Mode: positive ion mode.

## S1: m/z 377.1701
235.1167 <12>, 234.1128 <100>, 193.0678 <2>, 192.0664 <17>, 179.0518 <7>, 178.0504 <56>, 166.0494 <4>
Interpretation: Ion C19H25N2O6+, likely [M+H]+ of C19H24N2O6; structure open. Likely class: Carboxylic acids and derivatives. It comes off at 3.5 min.
Chance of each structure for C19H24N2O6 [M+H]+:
- CC(C)CC(C(=O)N1CCCC1C(=O)O)N1Cc2c(O)cc(O)cc2C1=O (in silico) 18%
- none of these 82%
Fragment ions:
- 234.1128: C13H16NO3+
- 192.0664: C10H10NO3+
- 178.0504: C9H8NO3+
- 166.0494: C8H8NO3+

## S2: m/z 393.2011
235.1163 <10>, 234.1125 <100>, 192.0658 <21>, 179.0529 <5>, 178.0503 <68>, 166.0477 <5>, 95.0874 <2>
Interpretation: Ion formula probably C20H29N2O6+. It comes off at 4.0 min.
Fragment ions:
- 234.1125: C13H16NO3+
- 192.0658: C10H10NO3+
- 178.0503: C9H8NO3+

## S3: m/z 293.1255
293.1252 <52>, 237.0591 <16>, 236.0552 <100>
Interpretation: Likely Quinolactacin A, CCC(C)C1N=C(O)c2c1n(C)c1ccccc1c2=O (C16H18N2O2, [M+Na]+). It comes off at 3.4 min.
Chance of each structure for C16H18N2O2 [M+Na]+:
- Quinolactacin A, CCC(C)C1N=C(O)c2c1n(C)c1ccccc1c2=O 74%
- Quinolactacin E, CC(C)CC1NC(=O)c2c1n(C)c1ccccc1c2=O 4%
- none of these 22%
Fragment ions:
- 293.1252: precursor
- 236.0552: C12H9N2NaO2+•

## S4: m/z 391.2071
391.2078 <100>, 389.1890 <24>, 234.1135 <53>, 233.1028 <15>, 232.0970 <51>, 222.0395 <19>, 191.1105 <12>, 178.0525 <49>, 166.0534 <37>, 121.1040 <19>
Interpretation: Ion formula probably C20H32NaO6+. This scan alone may not settle the call. Much of the strong signal is not assigned to this ion. It comes off at 3.9 min.

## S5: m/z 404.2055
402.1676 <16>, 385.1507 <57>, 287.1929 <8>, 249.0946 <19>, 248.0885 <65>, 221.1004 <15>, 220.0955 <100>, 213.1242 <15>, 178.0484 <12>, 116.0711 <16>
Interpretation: Ion formula probably C22H30NO6+. This scan alone may not settle the call. Much of the strong signal is not assigned to this ion. It comes off at 3.6 min.

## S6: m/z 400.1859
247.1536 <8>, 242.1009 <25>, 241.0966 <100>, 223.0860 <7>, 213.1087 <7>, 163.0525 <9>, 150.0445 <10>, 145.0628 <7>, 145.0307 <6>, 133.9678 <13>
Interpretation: Ion C21H26N3O5+, likely [M+H]+ of C21H25N3O5; structure open. Likely class: Carboxylic acids and derivatives. It comes off at 4.2 min.
Fragment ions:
- 241.0966: C14H13N2O2+
- 223.0860: C14H11N2O+

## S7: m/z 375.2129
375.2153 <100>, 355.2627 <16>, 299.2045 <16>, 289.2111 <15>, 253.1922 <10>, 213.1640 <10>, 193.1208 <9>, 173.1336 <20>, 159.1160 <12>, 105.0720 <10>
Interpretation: Ion formula probably C20H32NaO5+. It comes off at 4.5 min.

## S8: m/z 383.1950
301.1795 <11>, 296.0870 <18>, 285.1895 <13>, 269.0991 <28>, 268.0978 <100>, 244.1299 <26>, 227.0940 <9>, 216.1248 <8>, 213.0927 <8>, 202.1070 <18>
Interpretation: Ion formula probably C22H27N2O4+. It comes off at 4.1 min.
Fragment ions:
- 301.1795: C19H25O3+ (C3H2N2O lost)
- 268.0978: C16H14NO3+
- 202.1070: C9H16NO4+

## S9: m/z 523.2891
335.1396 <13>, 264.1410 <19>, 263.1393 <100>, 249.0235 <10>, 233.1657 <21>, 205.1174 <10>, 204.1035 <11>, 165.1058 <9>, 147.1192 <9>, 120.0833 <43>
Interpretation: Ion C29H39N4O5+, likely [M+H]+ of C29H38N4O5; structure open. This scan alone may not settle the call. It comes off at 3.8 min.
Chance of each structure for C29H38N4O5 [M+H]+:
- CCC(C)C(NC(=O)C(N)Cc1ccccc1)C(=O)N1CCCC1C(=O)NC(Cc1ccccc1)C(=O)O (in silico) 8%
- CC(C)CC(NC(=O)C(N)Cc1ccccc1)C(=O)N1CCCC1C(=O)NC(Cc1ccccc1)C(=O)O (in silico) 7%
- none of these 85%
Fragment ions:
- 335.1396: C20H19N2O3+
- 263.1393: C14H19N2O3+
- 233.1657: C14H21N2O+

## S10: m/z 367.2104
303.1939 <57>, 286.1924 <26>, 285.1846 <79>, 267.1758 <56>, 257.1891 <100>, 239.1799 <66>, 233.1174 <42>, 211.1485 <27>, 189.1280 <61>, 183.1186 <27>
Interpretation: Ion C20H31O6+, likely [M+H]+ of C20H30O6; structure open. It comes off at 3.9 min.

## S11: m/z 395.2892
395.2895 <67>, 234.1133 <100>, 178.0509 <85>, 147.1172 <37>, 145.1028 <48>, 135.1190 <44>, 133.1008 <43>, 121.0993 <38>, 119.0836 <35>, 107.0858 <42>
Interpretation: Small ions: 147.1172 C11H15+, 133.1008 C10H13+, 107.0858 C8H11+. It comes off at 4.0 min.

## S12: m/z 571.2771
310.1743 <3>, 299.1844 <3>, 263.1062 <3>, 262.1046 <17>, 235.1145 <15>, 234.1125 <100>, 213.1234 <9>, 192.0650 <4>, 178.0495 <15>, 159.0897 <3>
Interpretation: Ion formula probably C29H39N4O8+. It comes off at 3.6 min.
Fragment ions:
- 262.1046: C9H16N3O6+
- 234.1125: C13H16NO3+
- 213.1234: C10H17N2O3+
- 192.0650: C10H10NO3+
- 178.0495: C9H8NO3+

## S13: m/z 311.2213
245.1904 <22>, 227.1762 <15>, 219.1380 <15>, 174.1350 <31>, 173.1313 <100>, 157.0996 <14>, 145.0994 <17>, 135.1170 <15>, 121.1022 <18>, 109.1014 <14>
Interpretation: Ion C18H31O4+, likely [M+H]+ of C18H30O4; structure open. Much of the strong signal is not assigned to this ion. It comes off at 4.6 min.

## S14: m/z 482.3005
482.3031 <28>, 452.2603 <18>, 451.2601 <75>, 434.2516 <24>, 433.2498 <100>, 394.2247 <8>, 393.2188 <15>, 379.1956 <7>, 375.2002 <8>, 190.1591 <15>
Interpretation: Ion formula probably C28H40N3O4+. It comes off at 4.0 min.
Chance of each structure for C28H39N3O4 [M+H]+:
- Citrinadin B, CNC12CN3C(C)CCCC3CC1(O)C(C)(C)C1(C2)C(=O)Nc2c(C(=O)C3OC3(C)C)cccc21 34%
- none of these 66%
Fragment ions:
- 482.3031: precursor
- 451.2601: C27H35N2O4+ (CH5N lost)
- 433.2498: C27H33N2O3+ (CH7NO lost)
- 393.2188: C24H29N2O3+ (C4H11NO lost)
- 190.1591: C13H20N+

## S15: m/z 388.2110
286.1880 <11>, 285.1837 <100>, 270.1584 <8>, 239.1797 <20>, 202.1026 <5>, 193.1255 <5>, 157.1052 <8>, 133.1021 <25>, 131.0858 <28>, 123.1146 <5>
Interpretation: Ion formula probably C22H30NO5+. It comes off at 4.6 min.

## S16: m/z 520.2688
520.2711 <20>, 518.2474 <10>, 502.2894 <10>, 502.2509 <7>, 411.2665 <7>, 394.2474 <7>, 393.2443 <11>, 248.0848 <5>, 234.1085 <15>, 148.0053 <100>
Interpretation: Ion formula C26H43NNaO6S+; adduct and structure open. This scan alone may not settle the call. It comes off at 4.2 min.

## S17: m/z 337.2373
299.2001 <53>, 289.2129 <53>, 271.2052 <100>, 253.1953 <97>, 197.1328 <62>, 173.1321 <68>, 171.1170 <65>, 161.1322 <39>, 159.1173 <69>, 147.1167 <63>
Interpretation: Ion C20H33O4+, likely [M+H]+ of C20H32O4; structure open. It comes off at 4.5 min.

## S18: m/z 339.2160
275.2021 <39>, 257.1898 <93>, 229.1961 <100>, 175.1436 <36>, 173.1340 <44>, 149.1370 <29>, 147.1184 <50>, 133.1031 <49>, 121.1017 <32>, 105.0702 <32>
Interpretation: Ion formula C19H31O5+; adduct and structure open. This scan alone may not settle the call. It comes off at 4.6 min.

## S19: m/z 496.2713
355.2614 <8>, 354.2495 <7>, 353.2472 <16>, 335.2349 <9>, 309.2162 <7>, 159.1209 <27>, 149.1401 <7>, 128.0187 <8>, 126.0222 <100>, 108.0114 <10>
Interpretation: Ion formula probably C26H42NO6S+. Likely class: Steroids and steroid derivatives. It comes off at 4.3 min.
Chance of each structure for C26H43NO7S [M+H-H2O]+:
- 7-oxo-taurodeoxycholate, CC(CCC(=O)NCCS(=O)(=O)O)C1CCC2C3C(=O)CC4CC(O)CCC4(C)C3CC(O)C12C 19%
- none of these 81%
Fragment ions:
- 353.2472: C24H33O2+
- 159.1209: C9H19S+
- 128.0187: CH6NO6+
- 126.0222: C2H8NO3S+
- 108.0114: C2H6NO2S+

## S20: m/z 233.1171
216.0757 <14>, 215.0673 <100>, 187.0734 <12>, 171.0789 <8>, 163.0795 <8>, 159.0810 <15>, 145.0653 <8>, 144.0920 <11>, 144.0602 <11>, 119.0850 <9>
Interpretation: Ion formula probably C14H17O3+. This scan alone may not settle the call. Much of the strong signal is not assigned to this ion. It comes off at 4.1 min.

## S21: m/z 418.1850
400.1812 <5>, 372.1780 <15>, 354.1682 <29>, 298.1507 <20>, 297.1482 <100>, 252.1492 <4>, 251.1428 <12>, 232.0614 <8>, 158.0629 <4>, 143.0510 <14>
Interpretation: Ion formula probably C22H28NO7+. This scan alone may not settle the call. It comes off at 3.9 min.
Fragment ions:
- 354.1682: C18H26O7+•
- 297.1482: C19H21O3+
- 251.1428: C18H19O+
- 232.0614: C12H10NO4+

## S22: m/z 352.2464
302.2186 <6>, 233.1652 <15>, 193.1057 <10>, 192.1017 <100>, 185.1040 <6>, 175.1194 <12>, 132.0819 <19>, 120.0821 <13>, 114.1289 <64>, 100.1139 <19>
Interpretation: Ion formula probably C20H34NO4+. This scan alone may not settle the call. It comes off at 3.5 min.
Fragment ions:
- 192.1017: C11H14NO2+

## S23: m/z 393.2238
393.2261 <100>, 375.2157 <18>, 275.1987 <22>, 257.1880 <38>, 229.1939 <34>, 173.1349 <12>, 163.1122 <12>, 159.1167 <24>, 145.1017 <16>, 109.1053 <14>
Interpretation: Ion C20H34NaO6+, likely [M+Na]+ of C20H34O6; structure open. It comes off at 4.1 min.
Chance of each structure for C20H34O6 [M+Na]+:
- grayanotoxin III, CC1(O)CC23CC(O)C4(O)C(CC(O)C4(C)C)C(C)(O)C2CCC1C3O 17%
- CC1(O)CC23CC1CCC2C(C)(O)C1CC(O)C(C)(C)C1(O)C(O)C3O 4%
- CC1(O)C2CCC3(O)CC2(CC(O)C2(O)C1CC(O)C2(C)C)CC3(C)O 4%
- CC1CCC2C(C)(CO)C(O)CCC2(C)C12CCC(CO)(CC(=O)O)O2 3%
- none of these 72%
Fragment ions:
- 393.2261: precursor
- 375.2157: C20H32NaO5+ (H2O lost)
- 275.1987: C16H28NaO2+
- 257.1880: C16H26NaO+
- 163.1122: C11H15O+
- 159.1167: C12H15+
- 145.1017: C11H13+

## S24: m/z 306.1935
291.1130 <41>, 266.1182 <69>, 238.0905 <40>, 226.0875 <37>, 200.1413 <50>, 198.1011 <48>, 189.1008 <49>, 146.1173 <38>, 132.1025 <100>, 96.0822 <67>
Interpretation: Small ions: 132.1025 C6H14NO2+. It comes off at 3.5 min.

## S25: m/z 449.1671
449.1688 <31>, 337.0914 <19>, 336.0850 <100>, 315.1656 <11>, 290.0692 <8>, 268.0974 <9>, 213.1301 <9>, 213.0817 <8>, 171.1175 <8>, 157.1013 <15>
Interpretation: Formula candidates: C21H29N4O3S2+ (score 0.09, explains 83%). Small ions: 171.1175 C13H15+, 157.1013 C12H13+. It comes off at 4.0 min.

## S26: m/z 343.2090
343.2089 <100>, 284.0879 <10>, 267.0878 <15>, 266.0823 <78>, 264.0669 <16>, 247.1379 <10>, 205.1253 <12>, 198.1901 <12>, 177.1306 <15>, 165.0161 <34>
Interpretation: Ion formula probably C16H32NaO6+. This scan alone may not settle the call. Much of the strong signal is not assigned to this ion. It comes off at 3.7 min.

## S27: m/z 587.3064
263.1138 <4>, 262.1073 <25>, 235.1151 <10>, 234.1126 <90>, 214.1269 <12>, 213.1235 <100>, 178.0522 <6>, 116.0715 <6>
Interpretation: Ion formula probably C30H43N4O8+. This ion alone may not settle the call. It comes off at 4.0 min.
Fragment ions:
- 262.1073: C14H16NO4+
- 234.1126: C13H16NO3+
- 213.1235: C10H17N2O3+
- 116.0715: C5H10NO2+

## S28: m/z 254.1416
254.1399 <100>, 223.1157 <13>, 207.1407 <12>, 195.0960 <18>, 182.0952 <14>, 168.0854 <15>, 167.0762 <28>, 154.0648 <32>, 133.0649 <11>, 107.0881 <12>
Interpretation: No annotation. It comes off at 3.3 min.

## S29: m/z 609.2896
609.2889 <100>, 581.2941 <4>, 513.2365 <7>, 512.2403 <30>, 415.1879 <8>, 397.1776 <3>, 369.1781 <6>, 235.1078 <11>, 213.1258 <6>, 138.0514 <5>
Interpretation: Ion C30H42N4NaO8+, likely [M+Na]+ of C30H42N4O8; structure open. This scan alone may not settle the call. It comes off at 4.0 min.
Fragment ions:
- 609.2889: precursor
- 581.2941: C29H42N4NaO7+ (CO lost)
- 235.1078: C12H15N2O3+
- 213.1258: C13H18NaO+

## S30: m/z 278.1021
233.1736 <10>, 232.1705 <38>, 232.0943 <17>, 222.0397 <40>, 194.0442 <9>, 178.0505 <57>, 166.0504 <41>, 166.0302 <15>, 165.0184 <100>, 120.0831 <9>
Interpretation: Ion C14H16NO5+, likely [M+H]+ of C14H15NO5; structure open. It comes off at 3.7 min.
Fragment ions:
- 222.0397: C10H8NO5+ (C4H8 lost)
- 194.0442: C9H8NO4+ (C5H8O lost)
- 178.0505: C9H8NO3+
- 166.0504: C8H8NO3+
- 165.0184: C8H5O4+

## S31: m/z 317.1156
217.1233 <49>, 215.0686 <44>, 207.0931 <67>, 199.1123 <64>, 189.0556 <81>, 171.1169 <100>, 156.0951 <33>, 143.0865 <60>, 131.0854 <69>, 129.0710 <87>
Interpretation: Tentatively Heptelidic acid chlorohydrin, CC(C)C1CCC(O)(CCl)C2C(=O)OCC(C(=O)O)=CC12 (C15H21ClO5, [M+H]+). This scan alone may not settle the call. It comes off at 4.3 min.
Chance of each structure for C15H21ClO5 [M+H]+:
- Heptelidic acid chlorohydrin, CC(C)C1CCC(O)(CCl)C2C(=O)OCC(C(=O)O)=CC12 55%
- Rhinomilisin I, CC(C(=O)O)C1CCC(O)(CCl)C2CCC(C(=O)O)=CC12 5%
- none of these 40%
Fragment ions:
- 217.1233: C14H17O2+ (CH5ClO3 lost)
- 215.0686: C7H16ClO5+
- 207.0931: C13H16Cl+
- 199.1123: C14H15O+
- 171.1169: C13H15+
- 143.0865: C11H11+
- 131.0854: C10H11+
- 129.0710: C10H9+

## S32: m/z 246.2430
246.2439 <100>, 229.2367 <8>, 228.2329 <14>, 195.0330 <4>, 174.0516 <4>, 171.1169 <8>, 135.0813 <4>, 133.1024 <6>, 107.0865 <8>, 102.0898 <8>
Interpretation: Ion formula probably C14H32NO2+. It comes off at 4.3 min.

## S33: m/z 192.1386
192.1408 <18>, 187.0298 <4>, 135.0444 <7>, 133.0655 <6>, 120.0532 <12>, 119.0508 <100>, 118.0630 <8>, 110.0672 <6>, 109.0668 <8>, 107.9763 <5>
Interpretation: Ion formula C12H18NO+; adduct and structure open. Much of the strong signal is not assigned to this ion. It comes off at 4.4 min.

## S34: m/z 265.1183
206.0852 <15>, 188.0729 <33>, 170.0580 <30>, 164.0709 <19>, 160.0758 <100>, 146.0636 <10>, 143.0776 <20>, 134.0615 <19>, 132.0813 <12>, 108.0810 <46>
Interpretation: Ion formula probably C13H17N2O4+. It comes off at 3.5 min.
Fragment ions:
- 170.0580: C8H10O4+•
- 164.0709: C9H10NO2+
- 160.0758: C10H10NO+
- 132.0813: C9H10N+
- 108.0810: C7H10N+

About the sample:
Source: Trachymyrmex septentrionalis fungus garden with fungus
Acquired on: maXis
Strain: JKS1884
Method: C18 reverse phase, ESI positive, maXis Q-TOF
Extract: dichloromethane-methanol 2:1
Material: fungus garden
Dataset: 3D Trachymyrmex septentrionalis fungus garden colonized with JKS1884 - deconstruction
